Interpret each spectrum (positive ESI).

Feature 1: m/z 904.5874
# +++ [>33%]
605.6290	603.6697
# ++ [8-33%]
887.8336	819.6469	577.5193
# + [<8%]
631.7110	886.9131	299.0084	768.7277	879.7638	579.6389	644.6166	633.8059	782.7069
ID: Best ion formula, uncertain: C47H87NO13P+. tR 78.0 min.

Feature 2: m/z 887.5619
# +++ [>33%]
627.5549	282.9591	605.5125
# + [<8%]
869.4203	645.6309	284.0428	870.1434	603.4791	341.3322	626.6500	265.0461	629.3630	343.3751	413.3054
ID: A weak lead: PI 38:4, C47H83O13P, [M+H]+. A better scan would help confirm this. Confidence 0.53. tR 78.2 min.
Peak formulas, by exact mass: m/z 605.5125 C38H69O5+ | m/z 627.5549 C38H75O6+

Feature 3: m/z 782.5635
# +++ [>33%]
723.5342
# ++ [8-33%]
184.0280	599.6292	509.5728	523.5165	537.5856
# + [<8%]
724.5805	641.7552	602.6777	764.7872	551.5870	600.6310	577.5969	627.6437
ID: Best ion formula, uncertain: C44H81NO8P+. A better scan would help confirm this. tR 78.4 min.

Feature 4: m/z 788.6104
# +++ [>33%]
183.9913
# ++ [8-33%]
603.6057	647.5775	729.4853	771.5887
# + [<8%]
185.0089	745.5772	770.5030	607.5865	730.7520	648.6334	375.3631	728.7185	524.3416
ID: Best ion formula, uncertain: C44H87NO8P+. A better scan would help confirm this. Confidence 0.67. tR 78.6 min.
Peak formulas, by exact mass: m/z 183.9913 C7H5O4P+• | m/z 603.6057 C41H79O2+ | m/z 771.5887 C44H84O8P+ (loss of NH3)

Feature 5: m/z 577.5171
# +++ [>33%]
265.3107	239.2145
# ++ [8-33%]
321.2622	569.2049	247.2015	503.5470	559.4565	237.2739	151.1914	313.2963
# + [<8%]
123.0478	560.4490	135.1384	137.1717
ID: Best ion formula, uncertain: C37H69O4+. A better scan would help confirm this. Much of the strong signal is not assigned to this ion. tR 78.8 min.

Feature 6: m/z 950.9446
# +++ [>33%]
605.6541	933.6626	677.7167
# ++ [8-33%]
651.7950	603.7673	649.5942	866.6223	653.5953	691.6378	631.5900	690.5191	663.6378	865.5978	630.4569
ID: Best ion formula, uncertain: C61H124NO5+. A better scan would help confirm this. tR 78.8 min.

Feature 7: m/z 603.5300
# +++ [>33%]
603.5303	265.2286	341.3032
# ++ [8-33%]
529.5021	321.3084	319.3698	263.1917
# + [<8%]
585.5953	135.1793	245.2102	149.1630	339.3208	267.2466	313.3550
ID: The ion is C39H71O4+. A better scan would help confirm this. tR 78.9 min.

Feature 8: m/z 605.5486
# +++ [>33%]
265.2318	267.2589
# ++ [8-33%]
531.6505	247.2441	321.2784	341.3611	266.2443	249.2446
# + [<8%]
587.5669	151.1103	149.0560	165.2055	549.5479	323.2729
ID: The ion is C39H73O4+. A better scan would help confirm this. tR 78.9 min.

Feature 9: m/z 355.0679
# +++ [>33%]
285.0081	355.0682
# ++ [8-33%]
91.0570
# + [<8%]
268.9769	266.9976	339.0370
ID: Likely siloxane background ion. Confidence 0.95. tR 79.1 min.

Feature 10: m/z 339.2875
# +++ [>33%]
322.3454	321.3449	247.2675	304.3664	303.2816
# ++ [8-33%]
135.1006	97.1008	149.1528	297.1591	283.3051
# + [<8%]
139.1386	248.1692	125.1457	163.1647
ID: The ion is C21H39O3+. A better scan would help confirm this. Much of the strong signal is not assigned to this ion. tR 79.2 min.

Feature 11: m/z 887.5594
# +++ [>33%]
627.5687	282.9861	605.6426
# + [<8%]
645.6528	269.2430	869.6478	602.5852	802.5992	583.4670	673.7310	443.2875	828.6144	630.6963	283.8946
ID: The ion is C45H85NaO13P+. A better scan would help confirm this. tR 79.3 min.

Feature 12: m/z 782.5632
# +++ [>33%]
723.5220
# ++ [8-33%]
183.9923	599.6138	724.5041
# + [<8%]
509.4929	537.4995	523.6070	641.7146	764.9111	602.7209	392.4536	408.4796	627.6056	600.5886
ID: Best ion formula, uncertain: C44H81NO8P+. A better scan would help confirm this. tR 79.6 min.

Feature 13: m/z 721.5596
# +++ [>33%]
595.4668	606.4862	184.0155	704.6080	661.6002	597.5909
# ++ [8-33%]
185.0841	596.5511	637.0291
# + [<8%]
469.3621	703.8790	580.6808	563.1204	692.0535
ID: Ranked ion formulas (unconfirmed): C42H78N2O5P+ 0.12. tR 79.7 min.

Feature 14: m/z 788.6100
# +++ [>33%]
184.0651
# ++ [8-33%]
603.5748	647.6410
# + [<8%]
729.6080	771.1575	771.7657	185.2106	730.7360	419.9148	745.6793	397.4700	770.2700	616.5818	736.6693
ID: Best ion formula, uncertain: C44H87NO8P+. A better scan would help confirm this. tR 79.7 min.

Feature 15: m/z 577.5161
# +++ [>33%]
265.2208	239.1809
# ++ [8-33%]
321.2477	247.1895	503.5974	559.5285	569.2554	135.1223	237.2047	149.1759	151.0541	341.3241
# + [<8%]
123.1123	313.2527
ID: The ion is C37H69O4+. A better scan would help confirm this. tR 79.8 min.

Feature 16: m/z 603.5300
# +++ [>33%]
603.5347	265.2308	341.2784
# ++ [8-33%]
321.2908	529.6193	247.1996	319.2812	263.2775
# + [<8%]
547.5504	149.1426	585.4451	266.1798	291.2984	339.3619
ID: The ion is C39H71O4+. A better scan would help confirm this. Much of the strong signal is not assigned to this ion. tR 79.9 min.

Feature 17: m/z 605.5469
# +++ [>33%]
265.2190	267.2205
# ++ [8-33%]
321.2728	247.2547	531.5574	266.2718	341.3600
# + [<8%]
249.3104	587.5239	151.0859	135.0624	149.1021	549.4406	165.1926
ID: The ion is C39H73O4+. A better scan would help confirm this. tR 80.0 min.

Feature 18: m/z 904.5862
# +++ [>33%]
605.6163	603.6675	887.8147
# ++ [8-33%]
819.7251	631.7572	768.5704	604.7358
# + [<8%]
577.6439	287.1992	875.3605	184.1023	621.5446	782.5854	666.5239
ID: Best ion formula, uncertain: C47H87NO13P+. tR 80.1 min.

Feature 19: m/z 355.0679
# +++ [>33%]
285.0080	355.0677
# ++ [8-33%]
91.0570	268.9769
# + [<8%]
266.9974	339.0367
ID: Likely siloxane background ion. Confidence 0.95. tR 80.1 min.

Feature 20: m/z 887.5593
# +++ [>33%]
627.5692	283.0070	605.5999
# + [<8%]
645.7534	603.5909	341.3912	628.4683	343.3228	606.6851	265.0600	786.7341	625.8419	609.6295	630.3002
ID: A weak lead: PI 38:4, C47H83O13P, [M+H]+. A better scan would help confirm this. Confidence 0.68. tR 80.3 min.
Peak formulas, by exact mass: m/z 283.0070 C11H7O9+ | m/z 605.5999 C44H77+ | m/z 627.5692 C42H75O3+

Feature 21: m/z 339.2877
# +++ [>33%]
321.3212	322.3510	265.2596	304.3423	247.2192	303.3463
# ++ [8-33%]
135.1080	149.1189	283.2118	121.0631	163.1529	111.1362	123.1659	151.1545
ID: Best ion formula, uncertain: C21H39O3+. A better scan would help confirm this. Much of the strong signal is not assigned to this ion. tR 80.4 min.

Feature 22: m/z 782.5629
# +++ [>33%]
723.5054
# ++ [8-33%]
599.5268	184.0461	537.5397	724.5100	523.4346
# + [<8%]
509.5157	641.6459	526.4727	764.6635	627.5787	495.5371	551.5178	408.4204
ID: Best ion formula, uncertain: C44H81NO8P+. A better scan would help confirm this. Much of the strong signal is not assigned to this ion. tR 80.6 min.

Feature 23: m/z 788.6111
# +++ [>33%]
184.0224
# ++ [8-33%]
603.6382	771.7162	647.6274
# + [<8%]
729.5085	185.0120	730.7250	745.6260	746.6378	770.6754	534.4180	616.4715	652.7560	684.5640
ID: A weak lead: PC 36:1, C44H86NO8P, [M+H]+. Confidence 0.58. tR 80.7 min.
Peak formulas, by exact mass: m/z 184.0224 C7H6NO5+

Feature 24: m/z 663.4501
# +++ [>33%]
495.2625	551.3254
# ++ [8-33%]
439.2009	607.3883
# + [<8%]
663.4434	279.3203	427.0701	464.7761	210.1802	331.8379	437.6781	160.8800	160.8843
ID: [M+H]+ of C42H63O4P; probably Tris(2,4-di-tert-butylphenyl)phosphate, CC(C)(C)c1ccc(OP(=O)(Oc2ccc(C(C)(C)C)cc2C(C)(C)C)Oc2ccc(C(C)(C)C)cc2C(C)(C)C)c(C(C)(C)C)c1 or a near isomer. Likely class: Organic phosphoric acids and derivatives. Confidence 0.75. tR 80.8 min.
Peak formulas, by exact mass: m/z 439.2009 C26H32O4P+ | m/z 495.2625 C30H40O4P+ | m/z 551.3254 C34H48O4P+ | m/z 607.3883 C38H56O4P+ (loss of C4H8) | m/z 663.4434 precursor
Possible structures for C42H63O4P [M+H]+ (probability): Tris(2,4-di-tert-butylphenyl)phosphate, CC(C)(C)c1ccc(OP(=O)(Oc2ccc(C(C)(C)C)cc2C(C)(C)C)Oc2ccc(C(C)(C)C)cc2C(C)(C)C)c(C(C)(C)C)c1: 43% | tris(3,5-ditert-butylphenyl) phosphate, CC(C)(C)c1cc(OP(=O)(Oc2cc(C(C)(C)C)cc(C(C)(C)C)c2)Oc2cc(C(C)(C)C)cc(C(C)(C)C)c2)cc(C(C)(C)C)c1: 4% | none of these: 53%

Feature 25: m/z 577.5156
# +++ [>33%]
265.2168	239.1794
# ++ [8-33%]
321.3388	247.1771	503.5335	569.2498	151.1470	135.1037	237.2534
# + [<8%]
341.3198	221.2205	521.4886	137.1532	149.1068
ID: Best ion formula, uncertain: C37H69O4+. tR 80.9 min.

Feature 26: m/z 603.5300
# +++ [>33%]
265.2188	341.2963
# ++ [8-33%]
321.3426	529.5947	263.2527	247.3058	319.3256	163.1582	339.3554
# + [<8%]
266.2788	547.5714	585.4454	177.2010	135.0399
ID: The ion is C39H71O4+. A better scan would help confirm this. tR 81.0 min.

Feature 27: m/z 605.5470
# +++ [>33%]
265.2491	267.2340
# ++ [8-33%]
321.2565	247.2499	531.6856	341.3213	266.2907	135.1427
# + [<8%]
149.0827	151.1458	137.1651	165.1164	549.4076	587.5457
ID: Best ion formula, uncertain: C39H73O4+. tR 81.0 min.

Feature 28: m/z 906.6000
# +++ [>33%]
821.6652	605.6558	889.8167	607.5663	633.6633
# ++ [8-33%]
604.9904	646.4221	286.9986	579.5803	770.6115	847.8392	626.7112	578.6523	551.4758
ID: Best ion formula, uncertain: C47H89NO13P+. This ion alone may not settle the call. tR 81.1 min.

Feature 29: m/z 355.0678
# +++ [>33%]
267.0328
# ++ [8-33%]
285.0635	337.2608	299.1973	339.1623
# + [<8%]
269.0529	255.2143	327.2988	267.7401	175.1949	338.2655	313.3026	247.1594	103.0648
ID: Likely siloxane background ion. A better scan would help confirm this. Confidence 0.93. tR 81.2 min.

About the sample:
Sample origin: Homo sapiens
Acquired on: LTQ Orbitrap Velos
Preparation in this study: Lipids extracted from infected cells; LC-MS on LTQ Orbitrap Velos in positive ionization mode.
Time: 12 h post-infection
Dose: MOI 5
Material: cells
Strain: 2B4
Treatment: icSARS-CoV infection
Method: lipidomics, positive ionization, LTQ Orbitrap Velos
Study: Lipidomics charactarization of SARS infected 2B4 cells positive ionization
Tags: proteomics
